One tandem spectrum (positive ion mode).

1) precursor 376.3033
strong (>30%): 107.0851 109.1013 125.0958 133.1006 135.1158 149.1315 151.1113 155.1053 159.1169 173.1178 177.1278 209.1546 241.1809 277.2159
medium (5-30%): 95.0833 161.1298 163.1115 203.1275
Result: C20H42NO5+; most likely C20H38O5 as [M+NH4]+. No structure assigned. A better scan would help confirm this. Confidence 0.87. Eluted at 5.7 min.
Fragment ions: 277.2159 = C18H29O2+; 203.1275 = C10H19O4+; 177.1278 = C12H17O+; 173.1178 = C9H17O3+; 163.1115 = C11H15O+; 159.1169 = C12H15+; 155.1053 = C9H15O2+; 151.1113 = C10H15O+; 149.1315 = C11H17+; 135.1158 = C10H15+; 133.1006 = C10H13+; 125.0958 = C8H13O+; 109.1013 = C8H13+; 107.0851 = C8H11+

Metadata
Source given for the study: animalia
MS platform: maXis
Preparation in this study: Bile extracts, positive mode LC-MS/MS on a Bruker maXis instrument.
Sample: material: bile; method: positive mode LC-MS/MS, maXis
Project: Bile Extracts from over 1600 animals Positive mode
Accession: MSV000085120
